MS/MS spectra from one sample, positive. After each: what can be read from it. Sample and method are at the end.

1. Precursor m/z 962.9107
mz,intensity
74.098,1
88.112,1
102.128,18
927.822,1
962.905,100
Low-mass fragments fit 102.128 C6H16N+, 88.112 C5H14N+. Retention 648 s.

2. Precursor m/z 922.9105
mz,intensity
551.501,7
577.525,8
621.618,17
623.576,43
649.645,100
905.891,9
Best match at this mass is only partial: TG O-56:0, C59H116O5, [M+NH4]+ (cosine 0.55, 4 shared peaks). Retention 722 s.

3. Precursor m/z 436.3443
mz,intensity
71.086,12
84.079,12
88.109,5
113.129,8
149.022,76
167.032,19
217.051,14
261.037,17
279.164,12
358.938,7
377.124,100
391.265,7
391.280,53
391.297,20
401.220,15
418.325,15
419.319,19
Precursor loses NH3 to 419.319. Low-mass fragments fit 71.086 C5H11+. Retention 699 s.

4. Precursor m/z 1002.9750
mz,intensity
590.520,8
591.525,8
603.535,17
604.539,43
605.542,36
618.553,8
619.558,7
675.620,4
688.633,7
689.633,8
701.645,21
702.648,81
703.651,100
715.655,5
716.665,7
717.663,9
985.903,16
Best ion formula, uncertain: C65H128NO5+. Estimated probability 0.51. Retention 682 s.
Annotated peaks: 604.539 C39H72O4+•; 605.542 C38H71NO4+•; 702.648 C46H86O4+•; 703.651 C45H85NO4+•

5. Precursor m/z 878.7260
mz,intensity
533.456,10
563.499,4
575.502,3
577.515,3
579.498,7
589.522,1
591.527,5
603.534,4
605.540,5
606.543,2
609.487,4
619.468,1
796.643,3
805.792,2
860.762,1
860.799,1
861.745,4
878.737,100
Best ion formula, uncertain: C56H96NO6+. Estimated probability 0.74. Retention 585 s.
Annotated peaks: 533.456 C34H61O4+; 575.502 C37H67O4+; 577.515 C37H69O4+; 579.498 C36H67O5+; 603.534 C39H71O4+; 605.540 C38H71NO4+•; 609.487 C40H65O4+; 619.468 C41H63O4+; 796.643 C50H86NO6+

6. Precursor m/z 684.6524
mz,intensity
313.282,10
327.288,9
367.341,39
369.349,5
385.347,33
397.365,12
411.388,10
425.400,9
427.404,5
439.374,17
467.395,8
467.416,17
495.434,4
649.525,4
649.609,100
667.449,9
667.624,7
C42H86NO5+; most likely C42H82O5 as [M+NH4]+. No structure assigned. Retention 561 s.

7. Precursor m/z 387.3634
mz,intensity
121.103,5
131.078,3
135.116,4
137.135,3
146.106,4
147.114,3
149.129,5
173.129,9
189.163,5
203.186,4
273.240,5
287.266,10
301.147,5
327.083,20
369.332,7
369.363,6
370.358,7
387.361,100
Unassigned. Retention 563 s.

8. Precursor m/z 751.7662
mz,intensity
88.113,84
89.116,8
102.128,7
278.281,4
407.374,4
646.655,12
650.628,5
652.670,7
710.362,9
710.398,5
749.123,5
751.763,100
Low-mass fragments fit 102.128 C6H16N+, 88.113 C5H14N+. Candidate ion formulas, none certain: C48H99N2O3+ (score 0.12, explains 54%). Retention 539 s.

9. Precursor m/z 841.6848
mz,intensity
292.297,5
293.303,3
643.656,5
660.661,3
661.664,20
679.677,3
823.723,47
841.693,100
Best ion formula, uncertain: C51H94NaO7+. Another ion of the same compound would help confirm this. Retention 526 s.

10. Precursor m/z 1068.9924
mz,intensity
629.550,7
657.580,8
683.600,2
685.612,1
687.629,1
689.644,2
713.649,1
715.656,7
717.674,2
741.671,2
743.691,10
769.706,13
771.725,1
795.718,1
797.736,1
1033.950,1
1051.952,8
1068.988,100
C69H130NO6+; most likely C69H126O6 as [M+NH4]+. No structure assigned. Estimated probability 0.90. Retention 713 s.
Annotated peaks: 629.550 C41H73O4+; 657.580 C43H77O4+; 683.600 C45H79O4+; 685.612 C45H81O4+; 687.629 C45H83O4+; 689.644 C45H85O4+; 713.649 C47H85O4+; 715.656 C47H87O4+; 717.674 C47H89O4+; 741.671 C49H89O4+; 743.691 C49H91O4+; 769.706 C51H93O4+; 771.725 C51H95O4+; 795.718 C53H95O4+; 797.736 C53H97O4+; 1033.950 C69H125O5+; 1068.988 precursor

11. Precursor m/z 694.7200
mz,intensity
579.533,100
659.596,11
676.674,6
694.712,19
Reads as inorganic or metal-containing ion. Estimated probability 0.80. Retention 561 s.

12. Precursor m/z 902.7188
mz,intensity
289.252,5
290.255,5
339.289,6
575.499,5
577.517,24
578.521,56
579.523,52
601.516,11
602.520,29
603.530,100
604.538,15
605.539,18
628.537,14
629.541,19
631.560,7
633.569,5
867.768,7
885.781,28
Best ion formula, uncertain: C58H96NO6+. Estimated probability 0.60. Retention 630 s.
Annotated peaks: 289.252 C20H33O+; 339.289 C21H39O3+; 577.517 C37H69O4+; 601.516 C39H69O4+; 603.530 C39H71O4+; 605.539 C38H71NO4+•; 629.541 C40H71NO4+•

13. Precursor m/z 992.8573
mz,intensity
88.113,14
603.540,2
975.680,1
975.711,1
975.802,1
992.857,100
Best ion formula, uncertain: C64H114NO6+. A better scan would help confirm this. Retention 616 s.

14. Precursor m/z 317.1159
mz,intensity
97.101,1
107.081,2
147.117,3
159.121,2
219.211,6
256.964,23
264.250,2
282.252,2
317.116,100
Low-mass fragments fit 147.117 C11H15+, 107.081 C3H11N2O2+. Retention 522 s.

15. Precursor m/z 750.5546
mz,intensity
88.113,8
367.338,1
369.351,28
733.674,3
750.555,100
Low-mass fragments fit 88.113 C5H14N+. Candidate ion formulas, none certain: C43H76NO9+ (score 0.14, explains 78%). Retention 707 s.

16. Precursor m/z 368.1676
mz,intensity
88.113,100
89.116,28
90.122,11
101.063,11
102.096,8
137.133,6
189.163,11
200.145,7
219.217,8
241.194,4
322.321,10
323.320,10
Low-mass fragments fit 137.133 C10H17+, 88.113 C5H14N+. Retention 655 s.

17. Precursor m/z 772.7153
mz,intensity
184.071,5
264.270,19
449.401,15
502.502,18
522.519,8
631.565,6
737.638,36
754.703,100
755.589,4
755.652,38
Likely the lipid Cer 50:4;O3 (C50H93NO4, [M+H]+). Estimated probability 0.74. Retention 554 s.
Annotated peaks: 264.270 C18H34N+; 449.401 C29H53O3+; 631.565 C41H75O4+; 754.703 C50H92NO3+

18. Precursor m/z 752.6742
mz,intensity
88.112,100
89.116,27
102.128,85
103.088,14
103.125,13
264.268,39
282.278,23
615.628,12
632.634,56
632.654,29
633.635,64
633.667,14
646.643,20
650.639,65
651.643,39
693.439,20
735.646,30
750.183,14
Best ion formula, uncertain: C46H90NO6+. Estimated probability 0.65. Retention 531 s.
Annotated peaks: 88.112 C5H14N+; 102.128 C6H16N+; 264.268 C18H34N+; 282.278 C18H36NO+; 632.634 C42H82NO2+; 735.646 C46H87O6+

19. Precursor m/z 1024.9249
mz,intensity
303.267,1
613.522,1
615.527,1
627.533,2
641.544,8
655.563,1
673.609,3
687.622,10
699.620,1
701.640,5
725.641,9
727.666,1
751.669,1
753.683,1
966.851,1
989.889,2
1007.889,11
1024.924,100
Best ion formula, uncertain: C66H122NO6+. Retention 677 s.

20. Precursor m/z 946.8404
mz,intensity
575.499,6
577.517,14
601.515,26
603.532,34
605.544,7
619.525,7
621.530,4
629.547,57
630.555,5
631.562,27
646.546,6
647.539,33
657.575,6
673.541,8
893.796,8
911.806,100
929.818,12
Best ion formula, uncertain: C59H112NO7+. Retention 586 s.
Annotated peaks: 577.517 C37H69O4+; 601.515 C39H69O4+; 603.532 C39H71O4+; 629.547 C41H73O4+; 631.562 C41H75O4+; 893.796 C59H105O5+; 911.806 C59H107O6+; 929.818 C59H109O7+

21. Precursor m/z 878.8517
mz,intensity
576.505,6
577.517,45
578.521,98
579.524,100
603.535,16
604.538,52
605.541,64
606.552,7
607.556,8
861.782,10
Best ion formula, uncertain: C56H112NO5+. Retention 636 s.

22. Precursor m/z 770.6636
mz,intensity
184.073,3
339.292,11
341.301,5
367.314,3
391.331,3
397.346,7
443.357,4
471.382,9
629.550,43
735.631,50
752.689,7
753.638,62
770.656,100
Precursor loses NH3 to 753.638, H2O + NH3 to 735.631. Retention 537 s.

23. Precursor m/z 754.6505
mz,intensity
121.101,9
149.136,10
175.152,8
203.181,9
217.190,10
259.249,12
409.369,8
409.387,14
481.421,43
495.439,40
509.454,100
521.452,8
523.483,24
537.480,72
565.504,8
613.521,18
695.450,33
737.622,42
Precursor loses NH3 to 737.622. Low-mass fragments fit 121.101 C9H13+. Retention 587 s.

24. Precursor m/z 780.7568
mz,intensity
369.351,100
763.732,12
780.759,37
Likely the lipid CE 26:1 (C53H94O2, [M+NH4]+). Estimated probability 0.74. Retention 737 s.
Annotated peaks: 369.351 C27H45+; 763.732 C53H95O2+; 780.759 precursor

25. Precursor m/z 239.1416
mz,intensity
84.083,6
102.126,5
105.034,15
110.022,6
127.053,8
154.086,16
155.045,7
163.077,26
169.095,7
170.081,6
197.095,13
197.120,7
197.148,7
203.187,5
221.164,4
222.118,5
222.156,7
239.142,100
Precursor loses C3H6 to 197.095. Retention 747 s.

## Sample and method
Species: Homo sapiens
Run details: medium: delipidated serum DMEM; dose: 200 uM; strain: HuH-7_Lok; time: 24 hours; material: cells; genotype: mock; method: positive mode QTOF; treatment: BSA-oleic acid
Dataset: Metabolomics Workbench ST000680 - GNPS - Functional genomics study on Non Alcoholic fatty liver disease (NAFLD) - part III
